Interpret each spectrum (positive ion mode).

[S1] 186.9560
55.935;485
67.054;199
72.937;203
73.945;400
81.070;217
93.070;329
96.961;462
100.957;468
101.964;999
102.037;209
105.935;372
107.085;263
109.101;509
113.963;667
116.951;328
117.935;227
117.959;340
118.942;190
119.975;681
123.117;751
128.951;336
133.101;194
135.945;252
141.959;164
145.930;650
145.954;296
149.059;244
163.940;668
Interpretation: Likely inorganic or metal-containing ion. Elutes at 417 s.

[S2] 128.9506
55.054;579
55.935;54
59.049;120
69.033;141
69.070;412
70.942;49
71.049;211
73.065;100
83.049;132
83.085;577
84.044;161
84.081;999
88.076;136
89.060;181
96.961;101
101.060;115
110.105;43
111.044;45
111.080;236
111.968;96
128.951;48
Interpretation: No confident match or formula. Elutes at 418 s.

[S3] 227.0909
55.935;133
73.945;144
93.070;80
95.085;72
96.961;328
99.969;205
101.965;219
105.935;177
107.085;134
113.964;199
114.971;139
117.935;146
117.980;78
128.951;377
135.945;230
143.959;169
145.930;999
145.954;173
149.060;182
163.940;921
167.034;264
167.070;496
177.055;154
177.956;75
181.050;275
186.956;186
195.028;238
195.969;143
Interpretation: Ion C11H15O5+, likely [M+H]+ of C11H14O5; structure open. Some main peaks are unassigned, so the spectrum may be mixed. Elutes at 418 s.

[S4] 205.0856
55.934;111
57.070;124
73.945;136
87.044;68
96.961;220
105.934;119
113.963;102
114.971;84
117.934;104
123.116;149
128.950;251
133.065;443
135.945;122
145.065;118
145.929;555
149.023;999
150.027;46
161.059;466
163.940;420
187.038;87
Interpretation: Tentative composition C12H13O3+. Some main peaks are unassigned, so the spectrum may be mixed. Elutes at 419 s.

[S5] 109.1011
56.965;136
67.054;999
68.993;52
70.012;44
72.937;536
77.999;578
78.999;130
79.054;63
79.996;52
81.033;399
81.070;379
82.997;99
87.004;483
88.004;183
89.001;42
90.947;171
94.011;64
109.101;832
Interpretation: Tentative composition C8H13+. Elutes at 420 s.

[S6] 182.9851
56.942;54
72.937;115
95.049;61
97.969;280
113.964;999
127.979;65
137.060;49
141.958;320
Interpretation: Likely inorganic or metal-containing ion. Elutes at 422 s.

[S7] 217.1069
55.054;53 C4H7+
69.070;149 C5H9+
83.049;257 C5H7O+
85.064;40 C5H9O+
89.059;51 C4H9O2+
96.961;63
101.059;107 C5H9O2+
111.044;561 C6H7O2+
111.117;75 C8H15+
128.950;45
129.069;59
155.070;999 C8H11O3+ loss of C2H6O2
156.073;66
157.966;45
158.974;47
173.081;857 C8H13O4+ loss of C2H4O
174.084;56
176.984;66
199.096;78 C10H15O4+ loss of H2O
217.106;606 precursor
Interpretation: [M+H]+ of C10H16O5; best candidate, uncertain: Lactone G (AA-DEG), O=C1CCCCC(=O)OCCOCCO1. Elutes at 422 s.
Ranked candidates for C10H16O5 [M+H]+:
- 61% Lactone G (AA-DEG), O=C1CCCCC(=O)OCCOCCO1
- 39% something else

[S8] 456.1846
137.060;297 C8H9O2+
301.106;999 C17H17O5+
302.113;199
Interpretation: Tentative composition C19H31NNaO10+. Another ion of the same compound would help confirm this. Elutes at 422 s.

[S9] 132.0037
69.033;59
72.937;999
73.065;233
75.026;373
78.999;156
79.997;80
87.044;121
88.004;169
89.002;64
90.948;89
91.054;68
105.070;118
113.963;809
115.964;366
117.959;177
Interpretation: Not annotated. Elutes at 423 s.

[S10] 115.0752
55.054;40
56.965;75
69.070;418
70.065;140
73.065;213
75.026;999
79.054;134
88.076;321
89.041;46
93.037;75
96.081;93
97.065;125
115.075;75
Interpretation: Losses from the precursor: H2O to 97.065, 2 H2O to 79.054, C2H2O to 73.065, CH2O2 to 69.070. Small ions: 70.065 C4H8N+, 69.070 C5H9+. Elutes at 424 s.

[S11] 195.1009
71.013;65 C3H3O2+
81.033;858 C5H5O+
83.929;84
85.945;75
89.060;212
95.085;88 C7H11+
107.049;385 C7H7O+ loss of C4H8O2
108.961;92
109.028;288 C6H5O2+ loss of C5H10O
109.958;91
113.940;139
113.964;123
119.085;60 C9H11+ loss of C2H4O3
121.065;75 C8H9O+ loss of C3H6O2
121.101;65 C9H13+ loss of C2H2O3
125.964;67
126.972;124
133.086;62
135.044;86 C8H7O2+ loss of C3H8O
139.075;66 C8H11O2+ loss of C3H4O
151.075;999 C9H11O2+ loss of C2H4O
154.967;127
163.038;84
163.075;592 C10H11O2+ loss of CH4O
177.054;67
177.091;357 C11H13O2+ loss of H2O
177.164;226
195.100;196 precursor
Interpretation: Ion C11H15O3+, likely [M+H]+ of C11H14O3; structure open. Elutes at 425 s.

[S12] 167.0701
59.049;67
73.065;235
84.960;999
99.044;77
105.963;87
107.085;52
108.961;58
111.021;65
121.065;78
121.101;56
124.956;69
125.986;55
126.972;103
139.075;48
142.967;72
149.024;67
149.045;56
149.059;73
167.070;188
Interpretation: Ion C9H11O3+, likely [M+H]+ of C9H10O3; structure open. Some main peaks are unassigned, so the spectrum may be mixed. Elutes at 427 s.

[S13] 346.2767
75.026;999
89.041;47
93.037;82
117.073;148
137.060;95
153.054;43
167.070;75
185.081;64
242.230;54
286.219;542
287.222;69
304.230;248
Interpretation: Losses from the precursor: C3H6 to 304.230. Tentative formulas, best first: C19H40NO2S+ 0.25. Elutes at 427 s.

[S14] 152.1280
59.049;58 C3H7O+ loss of C3H11NO2
73.065;999 C4H9O+ loss of C2H9NO2
74.068;43
89.060;549 C4H9O2+ loss of C2H9NO
93.070;79
107.085;70
111.044;43
111.968;41
117.091;193 C6H13O2+ loss of H2O + NH3
123.044;48
125.059;76
135.101;409 C6H15O3+ loss of NH3
Interpretation: [M+NH4]+ of C6H14O3; best candidate, uncertain: 2-(2-Ethoxyethoxy)ethanol, CCOCCOCCO. Likely class: Organooxygen compounds. Elutes at 427 s.
Ranked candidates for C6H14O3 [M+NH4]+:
- 54% 2-(2-Ethoxyethoxy)ethanol, CCOCCOCCO
- 46% something else

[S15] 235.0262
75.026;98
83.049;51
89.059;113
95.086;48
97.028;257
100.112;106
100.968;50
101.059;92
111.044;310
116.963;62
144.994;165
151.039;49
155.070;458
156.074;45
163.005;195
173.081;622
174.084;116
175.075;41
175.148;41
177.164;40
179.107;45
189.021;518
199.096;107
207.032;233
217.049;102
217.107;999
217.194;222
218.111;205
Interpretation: Losses from the precursor: CO to 207.032, CH2O2 to 189.021, SO3 to 155.070. Small ions: 89.059 C4H9O2+. Elutes at 428 s.

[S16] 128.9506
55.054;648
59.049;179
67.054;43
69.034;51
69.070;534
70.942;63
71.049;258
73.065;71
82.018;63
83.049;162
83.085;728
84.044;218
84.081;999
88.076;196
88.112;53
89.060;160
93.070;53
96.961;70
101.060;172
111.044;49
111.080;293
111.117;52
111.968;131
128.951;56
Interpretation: Unassigned. Elutes at 429 s.

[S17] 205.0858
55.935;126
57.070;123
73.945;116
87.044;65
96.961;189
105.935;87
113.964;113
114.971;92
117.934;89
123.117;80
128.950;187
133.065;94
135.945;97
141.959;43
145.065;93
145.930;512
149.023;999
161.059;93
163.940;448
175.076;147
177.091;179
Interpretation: Tentative composition C12H13O3+. Some main peaks are unassigned, so the spectrum may be mixed. Elutes at 430 s.

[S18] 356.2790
118.077;219 C9H10+•
151.039;52 C8H7O3+
160.125;93
161.096;999 C11H13O+
176.119;401 C12H16O+•
177.091;439 C11H13O2+
249.184;992
250.187;53
Interpretation: [M+NH4]+ of C20H34O4; best candidate, uncertain: 1,4-bis(2-tert-butylperoxypropan-2-yl)benzene, CC(C)(C)OOC(C)(C)c1ccc(C(C)(C)OOC(C)(C)C)cc1. Elutes at 430 s.
Ranked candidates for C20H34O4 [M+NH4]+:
- 57% 1,4-bis(2-tert-butylperoxypropan-2-yl)benzene, CC(C)(C)OOC(C)(C)c1ccc(C(C)(C)OOC(C)(C)C)cc1
- 43% something else

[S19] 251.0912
59.049;101 C3H7O+
105.033;64 C7H5O+
119.081;55
120.057;999 C8H8O+•
123.044;44 C7H7O2+
133.064;41 C9H9O+
145.028;64 C9H5O2+
149.023;861 C8H5O3+
151.038;86 C8H7O3+
152.047;78
161.096;152 C11H13O+ loss of C2H2O4
162.099;333
163.075;167 C10H11O2+ loss of C3H4O3
177.054;150 C10H9O3+ loss of C3H6O2
194.940;140
204.066;40
215.178;45
Interpretation: Ion C13H15O5+, likely [M+H]+ of C13H14O5; structure open. Elutes at 430 s.

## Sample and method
Listed for the study as a whole: Aspergillaceae sp., Meruliaceae sp.
Mass spectrometer: Q Exactive Plus
Study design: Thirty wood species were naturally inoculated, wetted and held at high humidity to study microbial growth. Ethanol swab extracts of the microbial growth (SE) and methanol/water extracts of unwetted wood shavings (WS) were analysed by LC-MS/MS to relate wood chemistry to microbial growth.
Extract: 50/50 methanol/water
Material: unwetted wood shavings
Dataset: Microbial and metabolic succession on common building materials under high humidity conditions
Tags: metabolomics, built environment, wood
Accession: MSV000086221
